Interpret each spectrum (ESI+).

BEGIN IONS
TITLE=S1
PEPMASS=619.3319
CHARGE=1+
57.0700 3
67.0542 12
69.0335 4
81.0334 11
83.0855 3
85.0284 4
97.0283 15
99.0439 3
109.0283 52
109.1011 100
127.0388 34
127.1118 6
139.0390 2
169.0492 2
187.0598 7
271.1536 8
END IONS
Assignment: [M+H-H2O]+ of C30H52O14; a weak lead is CCC(C)CCCC(=O)OC1C(OC2(CO)OC(COC(C)=O)C(O)C2O)OC(CO)C(O)C1OC(=O)CCCC(C)CC or something close to it. Class: Saccharolipids. Confidence 0.52. It comes off at 10.3 min.
Fragment ions: m/z 67.0542 C5H7+; m/z 69.0335 C4H5O+; m/z 81.0334 C5H5O+; m/z 97.0283 C5H5O2+; m/z 109.0283 C6H5O2+; m/z 109.1011 C8H13+; m/z 127.0388 C6H7O3+; m/z 127.1118 C8H15O+; m/z 187.0598 C8H11O5+; m/z 271.1536 C14H23O5+

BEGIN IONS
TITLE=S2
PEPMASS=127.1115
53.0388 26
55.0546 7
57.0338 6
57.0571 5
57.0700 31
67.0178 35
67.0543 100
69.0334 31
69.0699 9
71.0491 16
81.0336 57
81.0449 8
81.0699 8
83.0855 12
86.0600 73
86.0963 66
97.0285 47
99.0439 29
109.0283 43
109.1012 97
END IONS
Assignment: Neutral losses: H2O to 109.1012, C4H8 to 71.0491. Small ions: 109.1012 C8H13+, 86.0963 C5H12N+, 83.0855 C6H11+, 81.0699 C6H9+, 71.0491 C4H7O+, 69.0699 C5H9+, 69.0334 C4H5O+, 67.0543 C5H7+, 57.0700 C4H9+, 57.0338 C3H5O+, 55.0546 C4H7+, 53.0388 C4H5+. Commonly read as 86.0963 (leucine or isoleucine immonium), though other structures fit. It comes off at 10.3 min.

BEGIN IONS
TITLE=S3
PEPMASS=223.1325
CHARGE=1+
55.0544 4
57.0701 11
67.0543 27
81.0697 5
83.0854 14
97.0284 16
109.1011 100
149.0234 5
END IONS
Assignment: Ion C13H19O3+, likely [M+H]+ of C13H18O3; structure open. Confidence 0.74. It comes off at 9.6 min.
Fragment ions: m/z 55.0544 C4H7+ (C9H12O3 lost); m/z 57.0701 C4H9+ (C9H10O3 lost); m/z 67.0543 C5H7+ (C8H12O3 lost); m/z 81.0697 C6H9+ (C7H10O3 lost); m/z 83.0854 C6H11+ (C7H8O3 lost); m/z 97.0284 C5H5O2+ (C8H14O lost); m/z 109.1011 C8H13+ (C5H6O3 lost)

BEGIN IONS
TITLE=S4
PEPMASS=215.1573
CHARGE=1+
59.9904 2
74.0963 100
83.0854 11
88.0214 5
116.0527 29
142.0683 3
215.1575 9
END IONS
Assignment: [M+H]+ of C11H22N2S, probably 3-cyclohexyl-1,1-diethylthiourea, CCN(CC)C(=S)NC1CCCCC1. Class: Thioureas. Confidence 0.77. It comes off at 9.6 min.
Fragment ions: m/z 74.0963 C4H12N+ (piece *N(CC)CC); m/z 83.0854 C6H11+ (piece *C1CCCCC1); m/z 88.0214 C3H6NS+ (C8H17N lost); m/z 116.0527 C5H10NS+ (piece *C(=S)N(CC)CC); m/z 215.1575 C11H23N2S+ (precursor)
Chance of each structure for C11H22N2S [M+H]+: 3-cyclohexyl-1,1-diethylthiourea, CCN(CC)C(=S)NC1CCCCC1 0.77; not listed 0.23

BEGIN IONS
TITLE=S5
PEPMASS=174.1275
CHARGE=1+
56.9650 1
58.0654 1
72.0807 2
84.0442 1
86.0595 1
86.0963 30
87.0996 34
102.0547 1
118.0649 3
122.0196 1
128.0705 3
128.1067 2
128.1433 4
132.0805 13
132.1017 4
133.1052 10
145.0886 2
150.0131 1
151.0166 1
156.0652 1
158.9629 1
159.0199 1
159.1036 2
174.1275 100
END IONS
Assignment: Ion formula C12H16N+; adduct and structure open. It comes off at 10.0 min.

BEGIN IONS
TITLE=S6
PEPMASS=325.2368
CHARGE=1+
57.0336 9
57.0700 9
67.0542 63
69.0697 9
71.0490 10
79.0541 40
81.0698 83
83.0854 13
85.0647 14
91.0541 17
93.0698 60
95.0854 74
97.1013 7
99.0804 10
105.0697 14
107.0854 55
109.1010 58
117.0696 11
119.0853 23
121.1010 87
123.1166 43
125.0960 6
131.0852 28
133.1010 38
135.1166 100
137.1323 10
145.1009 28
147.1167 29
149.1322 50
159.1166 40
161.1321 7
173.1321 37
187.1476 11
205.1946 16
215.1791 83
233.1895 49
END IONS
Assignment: Likely the lipid MG 16:3 (C19H32O4, [M+H]+). Confidence 0.87. It comes off at 9.6 min.
Fragment ions: m/z 57.0336 C3H5O+; m/z 57.0700 C4H9+; m/z 67.0542 C5H7+; m/z 69.0697 C5H9+; m/z 71.0490 C4H7O+; m/z 79.0541 C6H7+; m/z 81.0698 C6H9+; m/z 83.0854 C6H11+; m/z 85.0647 C5H9O+; m/z 91.0541 C7H7+; m/z 93.0698 C7H9+; m/z 95.0854 C7H11+; m/z 97.1013 C7H13+; m/z 99.0804 C6H11O+; m/z 105.0697 C8H9+; m/z 107.0854 C8H11+; m/z 109.1010 C8H13+; m/z 117.0696 C9H9+; m/z 119.0853 C9H11+; m/z 121.1010 C9H13+; m/z 123.1166 C9H15+; m/z 125.0960 C8H13O+; m/z 131.0852 C10H11+ (C9H22O4 lost); m/z 133.1010 C10H13+ (C9H20O4 lost); m/z 135.1166 C10H15+ (C9H18O4 lost); m/z 137.1323 C10H17+ (C9H16O4 lost); m/z 145.1009 C11H13+ (C8H20O4 lost); m/z 147.1167 C11H15+ (C8H18O4 lost); m/z 149.1322 C11H17+ (C8H16O4 lost); m/z 159.1166 C12H15+ (C7H18O4 lost); m/z 161.1321 C12H17+ (C7H16O4 lost); m/z 173.1321 C13H17+ (C6H16O4 lost); m/z 205.1946 C15H25+ (C4H8O4 lost); m/z 215.1791 C16H23+ (C3H10O4 lost); m/z 233.1895 C16H25O+ (C3H8O3 lost)

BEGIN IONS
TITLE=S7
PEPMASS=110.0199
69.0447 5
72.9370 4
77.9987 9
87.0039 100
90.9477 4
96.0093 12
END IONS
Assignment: Likely magnesium adduct ion: MgC2H4N3O+. This scan alone may not settle the call. Confidence 0.90. It comes off at 10.0 min.

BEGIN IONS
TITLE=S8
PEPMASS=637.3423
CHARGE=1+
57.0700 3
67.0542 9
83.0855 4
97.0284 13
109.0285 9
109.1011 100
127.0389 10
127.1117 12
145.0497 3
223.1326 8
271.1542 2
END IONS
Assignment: [M+H]+ of C30H52O14; a weak lead is CCC(C)CCCC(=O)OC1C(OC2(CO)OC(COC(C)=O)C(O)C2O)OC(CO)C(O)C1OC(=O)CCCC(C)CC or something close to it. Class: Saccharolipids. Confidence 0.52. It comes off at 10.3 min.
Fragment ions: m/z 67.0542 C5H7+; m/z 97.0284 C5H5O2+; m/z 109.0285 C6H5O2+; m/z 109.1011 C8H13+; m/z 127.0389 C6H7O3+; m/z 127.1117 C8H15O+; m/z 223.1326 C13H19O3+

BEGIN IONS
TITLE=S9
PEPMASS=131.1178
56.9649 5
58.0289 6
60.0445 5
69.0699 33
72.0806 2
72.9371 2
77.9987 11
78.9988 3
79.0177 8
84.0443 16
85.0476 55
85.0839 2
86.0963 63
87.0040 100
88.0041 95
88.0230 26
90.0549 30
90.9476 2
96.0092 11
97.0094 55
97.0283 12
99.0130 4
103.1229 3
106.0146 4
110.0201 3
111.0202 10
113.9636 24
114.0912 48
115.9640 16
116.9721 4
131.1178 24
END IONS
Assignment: Ion C6H15N2O+, likely [M+H]+ of C6H14N2O; structure open. Some main peaks are unassigned, so the spectrum may be mixed. It comes off at 9.4 min.

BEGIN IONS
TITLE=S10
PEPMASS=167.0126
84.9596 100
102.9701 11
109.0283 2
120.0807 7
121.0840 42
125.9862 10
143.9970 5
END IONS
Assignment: Reads as inorganic or metal-containing ion. This scan alone may not settle the call. Confidence 0.78. It comes off at 10.0 min.

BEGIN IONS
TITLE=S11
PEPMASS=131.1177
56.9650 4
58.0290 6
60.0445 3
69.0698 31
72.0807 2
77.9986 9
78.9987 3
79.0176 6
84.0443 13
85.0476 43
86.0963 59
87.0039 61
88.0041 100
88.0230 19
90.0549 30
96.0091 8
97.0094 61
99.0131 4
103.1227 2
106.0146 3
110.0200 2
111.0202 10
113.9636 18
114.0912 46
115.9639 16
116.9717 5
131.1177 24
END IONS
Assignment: Ion C6H15N2O+, likely [M+H]+ of C6H14N2O; structure open. Some main peaks are unassigned, so the spectrum may be mixed. It comes off at 9.9 min.

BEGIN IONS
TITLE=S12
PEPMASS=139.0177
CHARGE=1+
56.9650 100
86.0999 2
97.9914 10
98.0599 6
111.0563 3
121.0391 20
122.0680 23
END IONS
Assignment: Not annotated. It comes off at 9.6 min.

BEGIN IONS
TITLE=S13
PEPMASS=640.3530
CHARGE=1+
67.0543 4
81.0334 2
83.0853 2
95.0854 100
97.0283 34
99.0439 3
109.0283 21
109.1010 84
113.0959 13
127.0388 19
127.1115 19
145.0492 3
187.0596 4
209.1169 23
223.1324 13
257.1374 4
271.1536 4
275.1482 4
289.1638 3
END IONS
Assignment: [M+NH4]+ of C29H50O14; a weak lead is CCC(C)CCCC(=O)OC1C(OC2(CO)OC(COC(C)=O)C(O)C2O)OC(CO)C(O)C1OC(=O)CCCC(C)C or something close to it. Class: Saccharolipids. Confidence 0.52. It comes off at 9.8 min.
Fragment ions: m/z 67.0543 C5H7+; m/z 95.0854 C7H11+; m/z 97.0283 C5H5O2+; m/z 109.0283 C6H5O2+; m/z 109.1010 C8H13+; m/z 113.0959 C7H13O+; m/z 127.0388 C6H7O3+; m/z 127.1115 C8H15O+; m/z 209.1169 C12H17O3+; m/z 223.1324 C13H19O3+; m/z 257.1374 C13H21O5+; m/z 275.1482 C13H23O6+

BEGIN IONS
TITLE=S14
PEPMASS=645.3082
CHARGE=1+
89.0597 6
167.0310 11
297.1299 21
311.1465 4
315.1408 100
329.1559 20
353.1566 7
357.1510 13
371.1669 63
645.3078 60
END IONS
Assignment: [M+Na]+ of C29H50O14; a weak lead is CCC(C)CCCC(=O)OC1C(OC2(CO)OC(COC(C)=O)C(O)C2O)OC(CO)C(O)C1OC(=O)CCCC(C)C or something close to it. Class: Saccharolipids. Confidence 0.52. It comes off at 9.9 min.
Fragment ions: m/z 89.0597 C4H9O2+; m/z 167.0310 C6H8NaO4+; m/z 297.1299 C13H22NaO6+; m/z 315.1408 C13H24NaO7+; m/z 329.1559 C14H26NaO7+; m/z 353.1566 C16H26NaO7+; m/z 357.1510 C15H26NaO8+; m/z 371.1669 C16H28NaO8+; m/z 645.3078 C29H50NaO14+ (precursor)
Chance of each structure for C29H50O14 [M+Na]+: CCC(C)CCCC(=O)OC1C(OC2(CO)OC(COC(C)=O)C(O)C2O)OC(CO)C(O)C1OC(=O)CCCC(C)C 0.17; not listed 0.83

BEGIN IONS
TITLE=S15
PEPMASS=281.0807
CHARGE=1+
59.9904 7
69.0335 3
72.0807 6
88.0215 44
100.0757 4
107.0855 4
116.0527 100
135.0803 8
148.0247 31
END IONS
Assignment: [M+H]+ of C10H20N2OS3, probably S-(diethylcarbamothioylsulfanyl) N,N-diethylcarbamothioate, CCN(CC)C(=O)SSC(=S)N(CC)CC. Confidence 0.73. It comes off at 10.4 min.
Fragment ions: m/z 59.9904 CH2NS+; m/z 72.0807 C4H10N+ (piece *N(CC)CC); m/z 88.0215 C3H6NS+ (C7H15NOS2 lost); m/z 116.0527 C5H10NS+ (piece *C(=S)N(CC)CC); m/z 135.0803 C9H11O+ (CH10N2S3 lost); m/z 148.0247 C5H10NS2+ (piece *SC(=S)N(CC)CC)
Chance of each structure for C10H20N2OS3 [M+H]+: S-(diethylcarbamothioylsulfanyl) N,N-diethylcarbamothioate, CCN(CC)C(=O)SSC(=S)N(CC)CC 0.73; not listed 0.27

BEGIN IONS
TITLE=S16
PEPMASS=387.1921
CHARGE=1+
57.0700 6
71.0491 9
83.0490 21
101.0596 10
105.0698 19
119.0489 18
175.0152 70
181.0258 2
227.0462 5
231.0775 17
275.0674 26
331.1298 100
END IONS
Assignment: Tentative composition C21H27N2O5+. It comes off at 9.9 min.

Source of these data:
Sample origin: Nicotiana benthamiana
MS platform: Q Exactive
Genotype: transient expression of PmSPS1 and CYP719A26
Dataset: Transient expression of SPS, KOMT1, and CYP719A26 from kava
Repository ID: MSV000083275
